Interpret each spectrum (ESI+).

{"title": "S1", "precursor": 412.2098, "charge_state": "1+", "data": {"104.1070": [100, "C5H14NO+"], "184.0734": [95, "C5H15NO4P+"], "86.0965": [18, "C5H12N+"], "412.2090": [18, "C17H35NO8P+ precursor"], "136.0620": 7, "394.1980": [7, "C17H33NO7P+ (H2O lost)"], "60.0812": [7, "C3H10N+"], "125.0000": [5, "C2H6O4P+"], "229.1436": [4, "C12H21O4+"], "109.1011": [4, "C8H13+"]}}
-> Tentatively the lipid LPC 9:1;O (C17H34NO8P, [M+H]+). It comes off at 2.7 min.

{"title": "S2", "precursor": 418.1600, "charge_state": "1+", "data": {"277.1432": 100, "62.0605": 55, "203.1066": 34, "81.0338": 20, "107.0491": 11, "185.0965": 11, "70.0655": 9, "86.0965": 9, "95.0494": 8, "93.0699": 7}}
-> Small ions: 107.0491 C7H7O+, 95.0494 C6H7O+, 93.0699 C7H9+, 86.0965 C5H12N+, 81.0338 C5H5O+, 70.0655 C4H8N+, 62.0605 C2H8NO+. It comes off at 2.9 min.

{"title": "S3", "precursor": 302.1962, "charge_state": "1+", "data": {"302.1959": [100, "C15H28NO5+ precursor"], "99.0806": [94, "C6H11O+"], "81.0701": [53, "C6H9+"], "102.0914": [34, "C5H12NO+"], "85.0285": [15, "C4H5O2+"], "60.0813": [9, "C3H10N+"], "123.1167": [6, "C9H15+"], "196.7871": 5, "70.0652": [5, "C4H8N+"], "89.8909": 5}}
-> Likely formula C15H27NO5 ([M+H]+, ion C15H28NO5+). It comes off at 2.4 min.

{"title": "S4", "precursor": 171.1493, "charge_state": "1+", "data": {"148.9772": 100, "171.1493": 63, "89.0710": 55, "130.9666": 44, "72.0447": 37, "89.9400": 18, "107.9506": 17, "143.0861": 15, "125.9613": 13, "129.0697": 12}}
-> Ion formula probably C9H19N2O+. Much of the strong signal is not assigned to this ion. It comes off at 3.1 min.

{"title": "S5", "precursor": 217.1437, "charge_state": "1+", "data": {"97.1013": [100, "C7H13+"], "217.1437": [75, "C11H21O4+ precursor"], "55.0547": [60, "C4H7+"], "125.0963": [53, "C8H13O+ (C3H8O3 lost)"], "83.0857": [39, "C6H11+"], "79.0544": [38, "C6H7+"], "107.0857": [35, "C8H11+"], "57.0340": [31, "C3H5O+"], "81.0700": [22, "C6H9+"], "69.0703": [20, "C5H9+"]}}
-> Tentatively the lipid MG 8:0;O (C11H22O5, [M+H-H2O]+). It comes off at 2.7 min.

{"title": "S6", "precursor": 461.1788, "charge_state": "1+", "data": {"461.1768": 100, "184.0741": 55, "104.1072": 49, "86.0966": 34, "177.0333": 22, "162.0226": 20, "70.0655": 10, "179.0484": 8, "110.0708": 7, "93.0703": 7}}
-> Small ions: 110.0708 C5H8N3+, 104.1072 C5H14NO+, 93.0703 C7H9+, 86.0966 C5H12N+, 70.0655 C4H8N+. Commonly read as 104.1072 (choline), 70.0655 (proline immonium), though other structures fit. It comes off at 3.0 min.

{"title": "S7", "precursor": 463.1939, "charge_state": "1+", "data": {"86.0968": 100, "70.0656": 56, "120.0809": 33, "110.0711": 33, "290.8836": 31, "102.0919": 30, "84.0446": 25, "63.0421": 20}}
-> Formula candidates: C20H27N6O7+ (89% of fragment height). Small ions: 120.0809 C8H10N+, 110.0711 C5H8N3+, 102.0919 C5H12NO+, 86.0968 C5H12N+, 84.0446 C4H6NO+, 70.0656 C4H8N+. Commonly read as 120.0809 (phenylalanine immonium), 110.0711 (histidine immonium), 86.0968 (leucine or isoleucine immonium), though other structures fit. It comes off at 2.9 min.

{"title": "S8", "precursor": 432.1804, "charge_state": "1+", "data": {"285.1266": [100, "C13H21N2O3S+"], "157.0685": [61, "C8H13OS+"], "179.0488": 53, "125.0963": [36, "C8H13O+"], "76.0218": [36, "C2H6NS+"], "162.0223": [35, "C5H8NO3S+"], "200.1104": [28, "C10H18NOS+"], "107.0859": [19, "C8H11+"], "86.0966": [17, "C5H12N+"], "173.1292": [16, "C8H17N2O2+"]}}
-> Likely formula C18H29N3O7S ([M+H]+, ion C18H30N3O7S+). Class: Carboxylic acids and derivatives. It comes off at 2.9 min.

{"title": "S9", "precursor": 423.2354, "charge_state": "1+", "data": {"156.0770": [100, "C6H10N3O2+"], "110.0713": [55, "C5H8N3+"], "169.0974": [48, "C8H13N2O2+"], "70.0655": [31, "C4H8N+"], "141.1024": [23, "C7H13N2O+"], "184.0735": 20, "255.1455": [18, "C11H19N4O3+"], "120.0807": [17, "C8H10N+"], "104.1070": [17, "C5H14NO+"], "86.0966": [16, "C5H12N+"]}}
-> Likely formula C19H30N6O5 ([M+H]+, ion C19H31N6O5+). Class: Polypeptides. It comes off at 2.6 min.
Candidates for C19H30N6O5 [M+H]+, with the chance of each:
CC(NC(=O)C1CCCN1)C(=O)NC(C(=O)NC(Cc1cnc[nH]1)C(=O)O)C(C)C (in silico): 0.13
CC(N)C(=O)N1CCCC1C(=O)NC(C(=O)NC(Cc1cnc[nH]1)C(=O)O)C(C)C (in silico): 0.08
other: 0.79

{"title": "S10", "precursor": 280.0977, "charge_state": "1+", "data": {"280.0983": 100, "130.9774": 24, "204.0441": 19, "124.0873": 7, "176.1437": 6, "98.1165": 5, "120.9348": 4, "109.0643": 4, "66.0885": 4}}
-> [M+Na]+ of C12H19NO3S; best candidate, uncertain: CN(CCCc1ccccc1)CCS(=O)(=O)O. It comes off at 2.4 min.

{"title": "S11", "precursor": 706.3992, "charge_state": "1+", "data": {"159.1129": [100, "C7H15N2O2+"], "187.1078": [67, "C8H15N2O3+"], "72.0811": [64, "C4H10N+"], "357.1773": 28, "270.1451": [26, "C12H20N3O4+"], "339.1664": 23, "86.0966": [22, "C5H12N+"], "171.0766": [21, "C7H11N2O3+"], "456.2447": 19, "256.1292": [14, "C11H18N3O4+"]}}
-> Likely formula C30H55N7O12 ([M+H]+, ion C30H56N7O12+). It comes off at 2.6 min.
Candidates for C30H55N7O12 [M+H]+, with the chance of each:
CC(C)CC(NC(=O)C(NC(=O)C(CO)NC(=O)C(NC(=O)C(NC(=O)C(N)CO)C(C)C)C(C)O)C(C)C)C(=O)NC(C(=O)O)C(C)O (in silico): 0.17
other: 0.83

{"title": "S12", "precursor": 508.2769, "charge_state": "1+", "data": {"120.0808": [100, "C8H10N+"], "165.1025": [40, "C9H13N2O+"], "276.1344": [23, "C14H18N3O3+"], "259.1075": [14, "C14H15N2O3+"], "86.0966": [13, "C5H12N+"], "74.0604": [9, "C3H8NO+"], "184.0735": 8, "242.0802": 5, "72.0810": [5, "C4H10N+"], "132.1015": [5, "C6H14NO2+"]}}
-> Likely formula C24H37N5O7 ([M+H]+, ion C24H38N5O7+). It comes off at 2.7 min.
Candidates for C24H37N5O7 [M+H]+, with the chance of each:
CC(C)CC(NC(=O)C(NC(=O)C(CCC(N)=O)NC(=O)C(N)Cc1ccccc1)C(C)O)C(=O)O (in silico): 0.07
CCC(C)C(NC(=O)C(NC(=O)C(CCC(N)=O)NC(=O)C(N)Cc1ccccc1)C(C)O)C(=O)O (in silico): 0.03
other: 0.90

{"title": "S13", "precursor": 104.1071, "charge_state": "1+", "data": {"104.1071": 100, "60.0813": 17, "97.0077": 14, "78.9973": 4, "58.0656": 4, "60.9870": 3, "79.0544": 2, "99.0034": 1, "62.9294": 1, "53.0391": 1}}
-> C5H14NO, seen as [M]+; assigned to Choline, C[N+](C)(C)CCO. It comes off at 3.1 min.

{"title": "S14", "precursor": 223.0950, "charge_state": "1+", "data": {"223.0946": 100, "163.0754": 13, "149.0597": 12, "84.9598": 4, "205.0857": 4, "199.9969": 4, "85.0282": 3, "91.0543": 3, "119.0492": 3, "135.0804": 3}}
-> Mass differences fit H2O to 205.0857. Small ions: 135.0804 C9H11O+, 91.0543 C7H7+, 85.0282 C4H5O2+. Commonly read as 91.0543 (benzyl or tropylium), though other structures fit. It comes off at 2.6 min.

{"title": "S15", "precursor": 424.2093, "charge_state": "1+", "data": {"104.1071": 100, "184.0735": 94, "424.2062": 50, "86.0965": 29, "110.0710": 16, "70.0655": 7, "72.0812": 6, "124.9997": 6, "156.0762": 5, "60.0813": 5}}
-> Formula candidates: C23H31NNaO5+ (87% of fragment height). Small ions: 110.0710 C5H8N3+, 104.1071 C5H14NO+, 86.0965 C5H12N+, 72.0812 C4H10N+, 70.0655 C4H8N+. Commonly read as 110.0710 (histidine immonium), 104.1071 (choline), though other structures fit. It comes off at 3.0 min.

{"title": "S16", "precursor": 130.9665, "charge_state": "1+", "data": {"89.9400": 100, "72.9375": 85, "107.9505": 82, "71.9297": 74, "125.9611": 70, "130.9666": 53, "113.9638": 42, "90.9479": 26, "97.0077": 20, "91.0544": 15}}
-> Probably not a sample metabolite as such: iron adduct ion, FeC2H5NO2+. It comes off at 2.7 min.

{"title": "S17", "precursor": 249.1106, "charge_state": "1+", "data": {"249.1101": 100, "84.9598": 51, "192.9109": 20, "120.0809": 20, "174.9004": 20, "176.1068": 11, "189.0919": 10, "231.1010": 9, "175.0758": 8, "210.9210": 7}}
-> Likely inorganic or metal-containing ion. This scan alone may not settle the call. It comes off at 2.4 min.

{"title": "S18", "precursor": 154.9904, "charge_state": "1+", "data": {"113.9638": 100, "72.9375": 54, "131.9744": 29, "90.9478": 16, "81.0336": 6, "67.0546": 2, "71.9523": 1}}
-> Likely inorganic or metal-containing ion. It comes off at 2.8 min.

{"title": "S19", "precursor": 621.2900, "charge_state": "1+", "data": {"187.1077": [100, "C8H15N2O3+"], "120.0809": [82, "C8H10N+"], "70.0655": [41, "C4H8N+"], "187.0717": [11, "C7H11N2O4+"], "334.1393": [8, "C16H20N3O5+"], "435.1878": [8, "C20H27N4O7+"], "188.1106": 6, "141.0658": 4, "288.1553": 3, "159.0766": 3}}
-> Ion formula probably C28H41N6O10+. It comes off at 2.4 min.

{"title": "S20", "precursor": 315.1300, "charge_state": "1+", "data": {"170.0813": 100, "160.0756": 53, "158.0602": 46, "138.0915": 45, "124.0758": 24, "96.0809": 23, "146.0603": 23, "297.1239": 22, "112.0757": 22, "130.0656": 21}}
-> Formula candidates: C12H19N4O6+ (84% of fragment height). The first would be C12H18N4O6 as [M+H]+. If C12H19N4O6+: main product ions: 170.0813 C8H12NO3+, 160.0756 C10H10NO+, 158.0602 C10H8NO+, 146.0603 C9H8NO+, 138.0915 C8H12NO+, 130.0656 C9H8N+, 124.0758 C7H10NO+, 112.0757 C6H10NO+, 96.0809 C6H10N+. It comes off at 2.8 min.

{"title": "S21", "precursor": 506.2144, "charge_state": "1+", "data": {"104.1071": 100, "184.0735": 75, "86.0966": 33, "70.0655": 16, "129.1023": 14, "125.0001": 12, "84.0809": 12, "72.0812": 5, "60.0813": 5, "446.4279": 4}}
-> Small ions: 129.1023 C6H13N2O+, 104.1071 C5H14NO+, 86.0966 C5H12N+, 84.0809 C5H10N+, 72.0812 C4H10N+, 70.0655 C4H8N+. Commonly read as 104.1071 (choline), 70.0655 (proline immonium), though other structures fit. It comes off at 2.8 min.

{"title": "S22", "precursor": 434.1919, "charge_state": "1+", "data": {"104.1070": [100, "C5H14NO+"], "375.1180": [59, "C14H25NaO8P+ (C3H9N lost)"], "86.0966": [21, "C5H12N+"], "146.9819": [18, "C2H5NaO4P+"], "120.0811": [12, "C8H10N+"], "70.0655": [11, "C4H8N+"], "251.1257": [11, "C12H20NaO4+"], "110.0714": 8, "235.1081": [7, "C8H21NaO4P+"], "84.0809": [7, "C5H10N+"]}}
-> Tentatively the lipid LPC 9:1;O (C17H34NO8P, [M+Na]+). It comes off at 2.7 min.

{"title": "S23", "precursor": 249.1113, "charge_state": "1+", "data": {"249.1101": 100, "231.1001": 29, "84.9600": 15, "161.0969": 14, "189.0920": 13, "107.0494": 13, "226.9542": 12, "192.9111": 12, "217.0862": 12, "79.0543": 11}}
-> Mass differences fit H2O to 231.1001, CH4O to 217.0862. Small ions: 107.0494 C7H7O+, 79.0543 C6H7+. It comes off at 3.0 min.

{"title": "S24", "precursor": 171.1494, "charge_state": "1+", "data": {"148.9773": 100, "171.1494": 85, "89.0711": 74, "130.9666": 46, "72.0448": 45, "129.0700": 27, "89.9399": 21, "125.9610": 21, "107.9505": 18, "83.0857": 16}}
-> Ion formula probably C9H19N2O+. It comes off at 2.6 min.

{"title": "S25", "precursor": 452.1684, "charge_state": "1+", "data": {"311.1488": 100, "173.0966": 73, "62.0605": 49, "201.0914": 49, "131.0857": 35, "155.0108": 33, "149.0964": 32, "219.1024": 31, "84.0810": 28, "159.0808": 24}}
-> Formula candidates: C18H31NO10P+ (97% of fragment height); C23H27NNaO7+ (97% of fragment height). Mass differences fit C2H8NO4P to 311.1488. Small ions: 149.0964 C10H13O+, 131.0857 C10H11+, 84.0810 C5H10N+, 62.0605 C2H8NO+. Commonly read as 84.0810 (lysine or pipecolate immonium), though other structures fit. It comes off at 3.0 min.

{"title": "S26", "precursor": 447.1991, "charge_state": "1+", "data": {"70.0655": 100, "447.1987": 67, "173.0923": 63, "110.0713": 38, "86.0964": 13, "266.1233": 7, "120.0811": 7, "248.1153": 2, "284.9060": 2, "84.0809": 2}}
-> Formula candidates: C20H27N6O6+ (79% of fragment height). Small ions: 173.0923 C7H13N2O3+, 120.0811 C8H10N+, 110.0713 C5H8N3+, 86.0964 C5H12N+, 70.0655 C4H8N+. Commonly read as 110.0713 (histidine immonium), 70.0655 (proline immonium), though other structures fit. It comes off at 2.5 min.

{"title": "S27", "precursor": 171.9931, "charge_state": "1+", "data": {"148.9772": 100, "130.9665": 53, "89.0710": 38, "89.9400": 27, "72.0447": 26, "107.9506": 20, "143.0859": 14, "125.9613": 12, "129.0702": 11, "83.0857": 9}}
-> Likely inorganic or metal-containing ion. It comes off at 3.1 min.

{"title": "S28", "precursor": 194.1177, "charge_state": "1+", "data": {"194.1177": [100, "C11H16NO2+ precursor"], "135.0441": [63, "C8H7O2+ (C3H9N lost)"], "58.0657": [21, "C3H8N+"], "107.0492": [4, "C7H7O+ (C4H9NO lost)"], "119.0854": 2, "91.0544": 1, "136.0482": 1, "133.0652": 1, "147.1172": 1, "95.0491": 1}}
-> [M]+ of C11H16NO2; best candidate, uncertain: (4-carboxyphenyl)methyl-trimethylazanium, C[N+](C)(C)Cc1ccc(C(=O)O)cc1. It comes off at 2.7 min.
Candidates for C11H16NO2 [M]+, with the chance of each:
(4-carboxyphenyl)methyl-trimethylazanium, C[N+](C)(C)Cc1ccc(C(=O)O)cc1: 0.57
(3-carboxyphenyl)methyl-trimethylazanium, C[N+](C)(C)Cc1cccc(C(=O)O)c1: 0.06
other: 0.37

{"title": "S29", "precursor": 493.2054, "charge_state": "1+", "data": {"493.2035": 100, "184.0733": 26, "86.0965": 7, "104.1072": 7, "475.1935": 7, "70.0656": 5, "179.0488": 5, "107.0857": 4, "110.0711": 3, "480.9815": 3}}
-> Small ions: 110.0711 C5H8N3+, 107.0857 C8H11+, 104.1072 C5H14NO+, 86.0965 C5H12N+, 70.0656 C4H8N+. Commonly read as 104.1072 (choline), 70.0656 (proline immonium), though other structures fit. It comes off at 2.9 min.

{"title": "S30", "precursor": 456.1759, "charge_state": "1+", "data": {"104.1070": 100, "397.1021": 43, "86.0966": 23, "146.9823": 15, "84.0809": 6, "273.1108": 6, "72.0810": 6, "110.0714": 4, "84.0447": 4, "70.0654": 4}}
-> Formula candidates: C23H26N3O7+ (91% of fragment height). The first would be C23H25N3O7 as [M+H]+. If C23H26N3O7+: peaks explained: 397.1021 C20H17N2O7+, 110.0714 C5H8N3+, 104.1070 C5H14NO+, 86.0966 C5H12N+, 84.0809 C5H10N+, 72.0810 C4H10N+. Mass differences fit C3H9N to 397.1021. It comes off at 3.0 min.

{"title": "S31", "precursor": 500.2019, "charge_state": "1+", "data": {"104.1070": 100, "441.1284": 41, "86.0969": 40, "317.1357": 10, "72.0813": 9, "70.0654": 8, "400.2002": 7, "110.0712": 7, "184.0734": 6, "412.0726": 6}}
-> Formula candidates: C25H30N3O8+ (71% of fragment height). Mass differences fit C3H9N to 441.1284. Small ions: 110.0712 C5H8N3+, 104.1070 C5H14NO+, 86.0969 C5H12N+, 72.0813 C4H10N+, 70.0654 C4H8N+. Commonly read as 104.1070 (choline), though other structures fit. It comes off at 2.8 min.

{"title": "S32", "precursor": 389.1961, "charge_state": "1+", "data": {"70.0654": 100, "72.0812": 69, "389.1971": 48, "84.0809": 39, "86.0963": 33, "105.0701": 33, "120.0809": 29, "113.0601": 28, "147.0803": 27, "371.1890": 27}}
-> Small ions: 120.0809 C8H10N+, 113.0601 C6H9O2+, 105.0701 C8H9+, 86.0963 C5H12N+, 84.0809 C5H10N+, 72.0812 C4H10N+, 70.0654 C4H8N+. Commonly read as 120.0809 (phenylalanine immonium), 84.0809 (lysine or pipecolate immonium), 70.0654 (proline immonium), though other structures fit. It comes off at 3.1 min.

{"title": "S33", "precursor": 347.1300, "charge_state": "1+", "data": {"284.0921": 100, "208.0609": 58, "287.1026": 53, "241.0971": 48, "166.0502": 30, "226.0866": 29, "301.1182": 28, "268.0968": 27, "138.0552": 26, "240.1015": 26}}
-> Small ions: 138.0552 C7H8NO2+. It comes off at 2.5 min.

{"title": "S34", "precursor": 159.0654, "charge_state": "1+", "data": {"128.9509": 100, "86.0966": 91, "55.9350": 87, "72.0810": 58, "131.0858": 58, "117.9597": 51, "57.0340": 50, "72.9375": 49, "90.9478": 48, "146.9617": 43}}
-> Small ions: 57.0340 C3H5O+. It comes off at 2.6 min.

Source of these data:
Source: Mus musculus
Mass spectrometer: Q Exactive
Preparation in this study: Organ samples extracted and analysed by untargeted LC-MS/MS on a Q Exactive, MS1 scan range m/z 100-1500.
This injection: sex: female; material: heart
Project: ABX 3D Mouse Plates 22-28
Keywords: 3DMouse
